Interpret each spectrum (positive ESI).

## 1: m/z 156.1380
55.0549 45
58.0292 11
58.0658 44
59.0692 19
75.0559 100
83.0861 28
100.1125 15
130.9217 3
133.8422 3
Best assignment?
C9H18NO+; most likely C9H17NO as [M+H]+. No structure assigned. Eluted at 3.4 min. Collision energy 40.
Chance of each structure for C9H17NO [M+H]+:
  Triacetonamine, CC1(C)CC(=O)CC(C)(C)N1 (46%)
  N,N,2-trimethylhex-4-enamide, CC=CCC(C)C(=O)N(C)C (4%)
  not listed (50%)

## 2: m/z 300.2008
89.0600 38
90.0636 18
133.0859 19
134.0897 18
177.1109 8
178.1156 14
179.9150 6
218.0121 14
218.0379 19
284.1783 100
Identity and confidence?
Ion formula C12H30NO7+; adduct and structure open. Much of the strong signal is not assigned to this ion. Eluted at 3.4 min. Collision energy 40.

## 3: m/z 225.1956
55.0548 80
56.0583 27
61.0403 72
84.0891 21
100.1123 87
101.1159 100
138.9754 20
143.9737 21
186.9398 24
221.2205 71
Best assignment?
[M+H]+ of C13H24N2O; best candidate, uncertain: Dicyclohexylurea, O=C(NC1CCCCC1)NC1CCCCC1. Much of the strong signal is not assigned to this ion. Eluted at 3.1 min. Collision energy 40.

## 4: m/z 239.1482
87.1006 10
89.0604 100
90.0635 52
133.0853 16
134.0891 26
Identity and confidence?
[M+H]+ of C10H22O6; best candidate, uncertain: pentaethylene glycol, OCCOCCOCCOCCOCCO. Eluted at 3.4 min. Collision energy 40.

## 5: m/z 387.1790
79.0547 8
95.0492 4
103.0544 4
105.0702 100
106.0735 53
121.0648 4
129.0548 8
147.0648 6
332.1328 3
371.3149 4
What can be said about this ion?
Best ion formula, uncertain: C22H27O6+. Eluted at 2.8 min. Collision energy 40.
Chance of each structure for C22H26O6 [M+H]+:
  Cc1ccc(C2OC3COC(c4ccc(C)cc4)OC3C(C(O)CO)O2)cc1 (38%)
  not listed (62%)

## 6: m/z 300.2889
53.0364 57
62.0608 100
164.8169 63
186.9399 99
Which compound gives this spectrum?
[M+H]+ of C18H37NO2; probably Palmitoylethanolamide, CCCCCCCCCCCCCCCC(=O)NCCO or a near isomer. Much of the strong signal is not assigned to this ion. Eluted at 2.8 min. Collision energy 40.

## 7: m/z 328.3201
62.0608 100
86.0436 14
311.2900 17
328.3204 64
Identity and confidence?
[M+H]+ of C20H41NO2; probably NAE 18:0, CCCCCCCCCCCCCCCCCC(=O)NCCO or a near isomer. Eluted at 2.7 min. Collision energy 40.
Chance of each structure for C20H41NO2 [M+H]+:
  NAE 18:0, CCCCCCCCCCCCCCCCCC(=O)NCCO (38%)
  not listed (62%)

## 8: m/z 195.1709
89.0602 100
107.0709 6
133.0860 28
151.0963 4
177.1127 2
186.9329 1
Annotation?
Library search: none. No formula scored well. The spectrum may be mixed. Eluted at 3.6 min. Collision energy 40.

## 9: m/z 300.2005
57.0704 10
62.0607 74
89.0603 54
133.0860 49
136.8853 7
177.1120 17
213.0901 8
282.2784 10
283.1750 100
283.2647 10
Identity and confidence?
Ion formula C12H30NO7+; adduct and structure open. Likely class: Organooxygen compounds. Eluted at 3.3 min. Collision energy 40.

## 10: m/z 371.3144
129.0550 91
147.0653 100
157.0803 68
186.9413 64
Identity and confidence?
Best ion formula, uncertain: C22H43O4+. Eluted at 2.7 min. Collision energy 40.

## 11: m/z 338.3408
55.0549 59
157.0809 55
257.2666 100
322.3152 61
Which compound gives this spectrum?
Best ion formula, uncertain: C22H44NO+. Much of the strong signal is not assigned to this ion. Eluted at 2.7 min. Collision energy 40.

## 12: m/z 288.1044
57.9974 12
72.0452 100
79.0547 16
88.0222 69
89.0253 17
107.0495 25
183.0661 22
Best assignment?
C16H18NO2S+; most likely C16H17NO2S as [M+H]+. No structure assigned. Eluted at 3.0 min. Collision energy 40.
Chance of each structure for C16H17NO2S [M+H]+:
  CN(C)C(=S)Oc1ccc(Cc2ccccc2O)cc1 (in silico) (20%)
  not listed (80%)

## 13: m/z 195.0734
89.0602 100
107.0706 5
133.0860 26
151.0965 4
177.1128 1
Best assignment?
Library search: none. No formula scored well. The spectrum may be mixed. Eluted at 3.6 min. Collision energy 40.

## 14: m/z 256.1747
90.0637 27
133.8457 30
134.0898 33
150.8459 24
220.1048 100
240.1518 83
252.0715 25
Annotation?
Best ion formula, uncertain: C10H26NO6+. Another ion of the same compound would help confirm this. Much of the strong signal is not assigned to this ion. Eluted at 3.4 min. Collision energy 40.

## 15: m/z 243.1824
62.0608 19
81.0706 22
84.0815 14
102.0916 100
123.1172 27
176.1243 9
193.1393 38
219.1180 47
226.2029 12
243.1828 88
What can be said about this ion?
Likely multiply charged ion. Another ion of the same compound would help confirm this. Eluted at 2.9 min. Collision energy 40.

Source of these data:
Mass spectrometer: Thermo Q Exactive Orbitrap
Run type: medium control
Material: DMEM with 10% fetal bovine serum
Sample metadata: group: DON; chromatography: HILIC; SeQuant ZIC-pHILIC 5um polymer, 150x2.1mm
Project: Identifying a tryptophan derivative in hydrogen peroxide-treated cell culture medium
